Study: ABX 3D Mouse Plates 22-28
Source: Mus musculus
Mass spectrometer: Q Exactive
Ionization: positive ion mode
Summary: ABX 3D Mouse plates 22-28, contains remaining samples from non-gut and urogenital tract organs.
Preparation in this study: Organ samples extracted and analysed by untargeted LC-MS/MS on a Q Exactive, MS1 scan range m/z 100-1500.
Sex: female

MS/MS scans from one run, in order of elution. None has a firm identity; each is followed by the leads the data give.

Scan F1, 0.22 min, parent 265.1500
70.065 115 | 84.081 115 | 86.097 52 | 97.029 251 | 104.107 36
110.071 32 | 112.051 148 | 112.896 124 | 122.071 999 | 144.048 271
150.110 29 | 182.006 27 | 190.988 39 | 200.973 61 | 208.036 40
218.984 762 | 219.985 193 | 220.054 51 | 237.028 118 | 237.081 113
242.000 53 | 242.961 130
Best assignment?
Fragments with one fitting formula: 122.071 C6H8N3+, 86.097 C5H12N+, 84.081 C5H10N+, 70.065 C4H8N+. No formula scored well. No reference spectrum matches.

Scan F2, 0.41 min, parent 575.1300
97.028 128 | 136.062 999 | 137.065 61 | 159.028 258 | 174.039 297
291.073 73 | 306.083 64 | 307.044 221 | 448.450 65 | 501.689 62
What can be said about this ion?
Fragments with one fitting formula: 136.062 C5H6N5+, 97.028 C5H5O2+. Possible markers: 136.062 (protonated adenine). No formula scored well. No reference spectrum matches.

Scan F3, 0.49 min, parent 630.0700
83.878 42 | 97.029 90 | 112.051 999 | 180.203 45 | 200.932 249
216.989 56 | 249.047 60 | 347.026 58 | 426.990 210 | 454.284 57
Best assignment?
Neutral losses: C8H13NO5 to 426.990. Fragments with one fitting formula: 112.051 C4H6N3O+, 97.029 C5H5O2+. No formula scored well. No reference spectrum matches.

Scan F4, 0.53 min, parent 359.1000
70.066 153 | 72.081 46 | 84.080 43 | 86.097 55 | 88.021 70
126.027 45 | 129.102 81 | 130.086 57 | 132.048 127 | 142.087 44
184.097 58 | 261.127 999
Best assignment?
Fragments with one fitting formula: 130.086 C6H12NO2+, 129.102 C6H13N2O+, 86.097 C5H12N+, 70.066 C4H8N+. Possible markers: 70.066 (proline immonium). Formula candidates: C17H19N4OS2+, score 0.10. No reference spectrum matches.

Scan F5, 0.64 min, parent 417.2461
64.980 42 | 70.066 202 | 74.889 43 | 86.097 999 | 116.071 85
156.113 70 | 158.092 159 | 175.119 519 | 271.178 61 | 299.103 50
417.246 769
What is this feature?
Ion C17H33N6O6+, likely [M+H]+ of C17H32N6O6; structure open. Likely class: Polypeptides.
Possible structures for C17H32N6O6 [M+H]+ (probability): glutamylleucylarginine, CC(C)CC(NC(=O)C(N)CCC(=O)O)C(=O)NC(CCCN=C(N)N)C(=O)O 0.09; CC(C)CC(NC(=O)CCC(N)C(=O)O)C(=O)NC(CCCN=C(N)N)C(=O)O 0.06; leucylglutamylarginine, CC(C)CC(N)C(=O)NC(CCC(=O)O)C(=O)NC(CCCN=C(N)N)C(=O)O 0.04; not listed 0.81
Peak assignments: 70.066 C4H8N+; 86.097 C5H12N+; 116.071 C5H10NO2+; 156.113 C7H14N3O+; 158.092 C6H12N3O2+; 175.119 C6H15N4O2+; 417.246 C17H33N6O6+ (precursor)

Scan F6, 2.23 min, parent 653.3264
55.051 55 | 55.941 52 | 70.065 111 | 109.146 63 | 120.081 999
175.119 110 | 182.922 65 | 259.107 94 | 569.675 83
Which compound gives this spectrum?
Fragments with one fitting formula: 120.081 C8H10N+, 70.065 C4H8N+. Possible markers: 120.081 (phenylalanine immonium). No formula scored well. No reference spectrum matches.

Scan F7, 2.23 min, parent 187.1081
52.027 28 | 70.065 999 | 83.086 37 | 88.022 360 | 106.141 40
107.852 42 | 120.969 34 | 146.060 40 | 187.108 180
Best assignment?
Ion C8H15N2O3+, likely [M+H]+ of C8H14N2O3; structure open. Likely class: Carboxylic acids and derivatives. This scan alone may not settle the call.
Possible structures for C8H14N2O3 [M+H]+ (probability): H-pro-ala-oh, CC(NC(=O)C1CCCN1)C(=O)O 0.21; not listed 0.79
Peak assignments: 70.065 C4H8N+; 187.108 C8H15N2O3+ (precursor)

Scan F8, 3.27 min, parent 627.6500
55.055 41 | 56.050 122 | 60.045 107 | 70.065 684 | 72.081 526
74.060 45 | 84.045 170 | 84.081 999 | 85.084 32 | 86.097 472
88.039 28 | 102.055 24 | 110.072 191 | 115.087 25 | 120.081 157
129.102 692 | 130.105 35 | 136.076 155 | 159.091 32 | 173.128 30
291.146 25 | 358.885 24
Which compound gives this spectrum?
Fragments with one fitting formula: 136.076 C8H10NO+, 129.102 C6H13N2O+, 120.081 C8H10N+, 110.072 C5H8N3+, 86.097 C5H12N+, 84.081 C5H10N+, 84.045 C4H6NO+, 72.081 C4H10N+, 70.065 C4H8N+, 60.045 C2H6NO+, 56.050 C3H6N+. Possible markers: 136.076 (tyrosine immonium), 120.081 (phenylalanine immonium), 110.072 (histidine immonium). No formula scored well. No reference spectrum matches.

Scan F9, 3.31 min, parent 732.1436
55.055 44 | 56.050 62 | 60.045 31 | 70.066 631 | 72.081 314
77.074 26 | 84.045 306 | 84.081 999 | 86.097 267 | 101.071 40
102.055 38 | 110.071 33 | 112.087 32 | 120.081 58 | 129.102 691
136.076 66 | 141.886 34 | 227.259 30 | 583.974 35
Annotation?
Fragments with one fitting formula: 136.076 C8H10NO+, 129.102 C6H13N2O+, 120.081 C8H10N+, 86.097 C5H12N+, 84.081 C5H10N+, 84.045 C4H6NO+, 72.081 C4H10N+, 70.066 C4H8N+, 56.050 C3H6N+. Possible markers: 86.097 (leucine or isoleucine immonium), 84.081 (lysine or pipecolate immonium), 84.045 (glutamate or glutamine fragment). No formula scored well. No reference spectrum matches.

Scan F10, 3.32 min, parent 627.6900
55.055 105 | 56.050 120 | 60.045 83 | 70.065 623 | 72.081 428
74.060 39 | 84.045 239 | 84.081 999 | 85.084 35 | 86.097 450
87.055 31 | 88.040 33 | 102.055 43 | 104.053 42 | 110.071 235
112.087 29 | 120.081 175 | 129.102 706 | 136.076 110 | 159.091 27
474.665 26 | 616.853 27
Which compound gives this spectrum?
Fragments with one fitting formula: 136.076 C8H10NO+, 129.102 C6H13N2O+, 120.081 C8H10N+, 110.071 C5H8N3+, 86.097 C5H12N+, 84.081 C5H10N+, 84.045 C4H6NO+, 72.081 C4H10N+, 70.065 C4H8N+, 60.045 C2H6NO+, 56.050 C3H6N+, 55.055 C4H7+. Possible markers: 120.081 (phenylalanine immonium), 110.071 (histidine immonium), 86.097 (leucine or isoleucine immonium). No formula scored well. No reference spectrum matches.

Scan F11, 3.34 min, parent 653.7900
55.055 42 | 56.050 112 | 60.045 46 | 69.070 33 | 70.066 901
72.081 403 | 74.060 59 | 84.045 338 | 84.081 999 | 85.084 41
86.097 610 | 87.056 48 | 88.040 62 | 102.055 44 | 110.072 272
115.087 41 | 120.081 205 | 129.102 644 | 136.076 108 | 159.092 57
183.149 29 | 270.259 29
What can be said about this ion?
Fragments with one fitting formula: 159.092 C10H11N2+, 136.076 C8H10NO+, 129.102 C6H13N2O+, 120.081 C8H10N+, 110.072 C5H8N3+, 88.040 C3H6NO2+, 86.097 C5H12N+, 84.081 C5H10N+, 84.045 C4H6NO+, 74.060 C3H8NO+, 72.081 C4H10N+, 70.066 C4H8N+, 56.050 C3H6N+. Possible markers: 120.081 (phenylalanine immonium), 110.072 (histidine immonium), 86.097 (leucine or isoleucine immonium). No formula scored well. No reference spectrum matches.

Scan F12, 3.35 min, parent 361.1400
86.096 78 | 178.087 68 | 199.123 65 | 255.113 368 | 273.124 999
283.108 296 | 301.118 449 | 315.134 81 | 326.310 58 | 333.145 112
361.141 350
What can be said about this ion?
Ion C18H21N2O6+, likely [M+H]+ of C18H20N2O6; structure open.
Peak assignments: 86.096 C5H12N+; 199.123 C13H15N2+; 255.113 C15H15N2O2+; 273.124 C15H17N2O3+; 283.108 C16H15N2O3+; 301.118 C16H17N2O4+; 315.134 C17H19N2O4+; 333.145 C17H21N2O5+; 361.141 C18H21N2O6+ (precursor)

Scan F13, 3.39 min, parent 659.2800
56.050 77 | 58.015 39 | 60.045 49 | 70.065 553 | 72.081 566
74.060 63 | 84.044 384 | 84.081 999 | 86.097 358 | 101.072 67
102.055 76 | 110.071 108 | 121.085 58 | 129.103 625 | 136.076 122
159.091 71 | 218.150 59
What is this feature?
Fragments with one fitting formula: 136.076 C8H10NO+, 129.103 C6H13N2O+, 110.071 C5H8N3+, 102.055 C4H8NO2+, 101.072 C4H9N2O+, 86.097 C5H12N+, 84.081 C5H10N+, 84.044 C4H6NO+, 74.060 C3H8NO+, 72.081 C4H10N+, 70.065 C4H8N+, 56.050 C3H6N+. Possible markers: 86.097 (leucine or isoleucine immonium), 84.081 (lysine or pipecolate immonium), 84.044 (glutamate or glutamine fragment). No formula scored well. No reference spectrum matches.

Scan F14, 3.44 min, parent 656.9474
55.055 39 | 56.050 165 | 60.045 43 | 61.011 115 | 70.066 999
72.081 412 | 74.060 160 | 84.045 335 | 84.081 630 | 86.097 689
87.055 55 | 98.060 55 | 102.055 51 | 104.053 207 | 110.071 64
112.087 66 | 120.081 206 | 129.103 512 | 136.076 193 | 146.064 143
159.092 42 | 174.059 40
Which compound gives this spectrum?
Fragments with one fitting formula: 136.076 C8H10NO+, 129.103 C6H13N2O+, 120.081 C8H10N+, 112.087 C5H10N3+, 110.071 C5H8N3+, 102.055 C4H8NO2+, 98.060 C5H8NO+, 87.055 C3H7N2O+, 86.097 C5H12N+, 84.081 C5H10N+, 84.045 C4H6NO+, 74.060 C3H8NO+, 72.081 C4H10N+, 70.066 C4H8N+, 56.050 C3H6N+. Possible markers: 136.076 (tyrosine immonium), 120.081 (phenylalanine immonium), 86.097 (leucine or isoleucine immonium). No formula scored well. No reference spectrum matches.

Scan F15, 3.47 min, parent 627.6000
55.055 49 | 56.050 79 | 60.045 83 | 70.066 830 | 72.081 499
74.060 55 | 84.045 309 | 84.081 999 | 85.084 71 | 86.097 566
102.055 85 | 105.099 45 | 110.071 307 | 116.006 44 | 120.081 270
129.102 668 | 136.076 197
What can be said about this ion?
Fragments with one fitting formula: 136.076 C8H10NO+, 129.102 C6H13N2O+, 120.081 C8H10N+, 110.071 C5H8N3+, 102.055 C4H8NO2+, 86.097 C5H12N+, 84.081 C5H10N+, 84.045 C4H6NO+, 74.060 C3H8NO+, 72.081 C4H10N+, 70.066 C4H8N+, 60.045 C2H6NO+, 56.050 C3H6N+. Possible markers: 136.076 (tyrosine immonium), 120.081 (phenylalanine immonium), 110.071 (histidine immonium). No formula scored well. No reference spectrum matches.

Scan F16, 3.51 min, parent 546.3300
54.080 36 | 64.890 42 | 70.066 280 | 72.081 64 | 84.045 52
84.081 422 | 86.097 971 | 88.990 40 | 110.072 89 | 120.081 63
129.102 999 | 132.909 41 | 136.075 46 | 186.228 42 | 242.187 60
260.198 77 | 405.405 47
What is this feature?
Fragments with one fitting formula: 129.102 C6H13N2O+, 120.081 C8H10N+, 110.072 C5H8N3+, 86.097 C5H12N+, 84.081 C5H10N+, 84.045 C4H6NO+, 72.081 C4H10N+, 70.066 C4H8N+. Possible markers: 86.097 (leucine or isoleucine immonium), 84.081 (lysine or pipecolate immonium), 70.066 (proline immonium). No formula scored well. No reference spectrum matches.

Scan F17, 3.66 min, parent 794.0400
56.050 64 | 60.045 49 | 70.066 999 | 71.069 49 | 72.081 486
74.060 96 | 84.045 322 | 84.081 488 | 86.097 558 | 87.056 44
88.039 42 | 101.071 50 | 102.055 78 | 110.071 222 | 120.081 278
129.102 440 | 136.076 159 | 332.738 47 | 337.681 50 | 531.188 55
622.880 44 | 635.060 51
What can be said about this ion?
Fragments with one fitting formula: 136.076 C8H10NO+, 129.102 C6H13N2O+, 120.081 C8H10N+, 110.071 C5H8N3+, 102.055 C4H8NO2+, 86.097 C5H12N+, 84.081 C5H10N+, 84.045 C4H6NO+, 74.060 C3H8NO+, 72.081 C4H10N+, 70.066 C4H8N+, 56.050 C3H6N+. Possible markers: 136.076 (tyrosine immonium), 120.081 (phenylalanine immonium), 110.071 (histidine immonium). No formula scored well. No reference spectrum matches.

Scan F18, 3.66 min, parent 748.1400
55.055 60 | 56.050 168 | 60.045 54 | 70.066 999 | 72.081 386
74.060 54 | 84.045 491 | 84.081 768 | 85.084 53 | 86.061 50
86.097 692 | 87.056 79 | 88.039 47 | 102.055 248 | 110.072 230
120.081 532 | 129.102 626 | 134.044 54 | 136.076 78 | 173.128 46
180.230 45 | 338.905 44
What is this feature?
Fragments with one fitting formula: 136.076 C8H10NO+, 129.102 C6H13N2O+, 120.081 C8H10N+, 110.072 C5H8N3+, 102.055 C4H8NO2+, 87.056 C3H7N2O+, 86.097 C5H12N+, 86.061 C4H8NO+, 84.081 C5H10N+, 84.045 C4H6NO+, 74.060 C3H8NO+, 72.081 C4H10N+, 70.066 C4H8N+, 60.045 C2H6NO+, 56.050 C3H6N+, 55.055 C4H7+. Possible markers: 120.081 (phenylalanine immonium), 110.072 (histidine immonium), 86.097 (leucine or isoleucine immonium). No formula scored well. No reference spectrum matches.

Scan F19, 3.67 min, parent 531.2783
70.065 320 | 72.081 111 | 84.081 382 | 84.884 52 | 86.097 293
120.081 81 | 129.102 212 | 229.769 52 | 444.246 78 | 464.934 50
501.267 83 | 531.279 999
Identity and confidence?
Neutral losses: CH2O to 501.267. Fragments with one fitting formula: 129.102 C6H13N2O+, 120.081 C8H10N+, 86.097 C5H12N+, 84.081 C5H10N+, 72.081 C4H10N+, 70.065 C4H8N+. Possible markers: 120.081 (phenylalanine immonium), 86.097 (leucine or isoleucine immonium), 84.081 (lysine or pipecolate immonium). No formula scored well. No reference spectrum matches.

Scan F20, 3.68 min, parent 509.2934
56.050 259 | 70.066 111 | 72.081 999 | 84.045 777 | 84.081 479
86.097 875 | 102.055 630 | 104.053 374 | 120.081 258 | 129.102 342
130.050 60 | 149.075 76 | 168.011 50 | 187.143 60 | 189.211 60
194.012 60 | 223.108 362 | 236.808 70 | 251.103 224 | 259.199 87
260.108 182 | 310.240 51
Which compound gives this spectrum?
Fragments with one fitting formula: 130.050 C5H8NO3+, 129.102 C6H13N2O+, 120.081 C8H10N+, 102.055 C4H8NO2+, 86.097 C5H12N+, 84.081 C5H10N+, 84.045 C4H6NO+, 72.081 C4H10N+, 70.066 C4H8N+, 56.050 C3H6N+. Possible markers: 120.081 (phenylalanine immonium), 86.097 (leucine or isoleucine immonium), 84.081 (lysine or pipecolate immonium). No formula scored well. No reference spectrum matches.

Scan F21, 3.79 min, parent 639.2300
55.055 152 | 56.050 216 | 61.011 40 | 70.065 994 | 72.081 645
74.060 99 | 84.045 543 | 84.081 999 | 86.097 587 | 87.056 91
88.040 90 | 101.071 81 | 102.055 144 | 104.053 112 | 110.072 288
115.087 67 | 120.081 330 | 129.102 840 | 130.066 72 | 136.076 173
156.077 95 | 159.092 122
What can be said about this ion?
Fragments with one fitting formula: 159.092 C10H11N2+, 156.077 C6H10N3O2+, 136.076 C8H10NO+, 130.066 C9H8N+, 129.102 C6H13N2O+, 120.081 C8H10N+, 115.087 C5H11N2O+, 110.072 C5H8N3+, 102.055 C4H8NO2+, 101.071 C4H9N2O+, 88.040 C3H6NO2+, 87.056 C3H7N2O+, 86.097 C5H12N+, 84.081 C5H10N+, 84.045 C4H6NO+, 74.060 C3H8NO+, 72.081 C4H10N+, 70.065 C4H8N+, 56.050 C3H6N+, 55.055 C4H7+. Possible markers: 136.076 (tyrosine immonium), 120.081 (phenylalanine immonium), 110.072 (histidine immonium). No formula scored well. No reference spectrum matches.

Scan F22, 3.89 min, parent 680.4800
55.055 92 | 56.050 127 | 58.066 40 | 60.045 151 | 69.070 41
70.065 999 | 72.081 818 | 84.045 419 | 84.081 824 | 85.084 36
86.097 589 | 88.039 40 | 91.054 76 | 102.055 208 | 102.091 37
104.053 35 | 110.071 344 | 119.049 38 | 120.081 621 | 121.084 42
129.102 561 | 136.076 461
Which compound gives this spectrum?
Fragments with one fitting formula: 136.076 C8H10NO+, 129.102 C6H13N2O+, 120.081 C8H10N+, 110.071 C5H8N3+, 102.055 C4H8NO2+, 91.054 C7H7+, 86.097 C5H12N+, 84.081 C5H10N+, 84.045 C4H6NO+, 72.081 C4H10N+, 70.065 C4H8N+, 60.045 C2H6NO+, 56.050 C3H6N+, 55.055 C4H7+. Possible markers: 136.076 (tyrosine immonium), 120.081 (phenylalanine immonium), 110.071 (histidine immonium). No formula scored well. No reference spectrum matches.
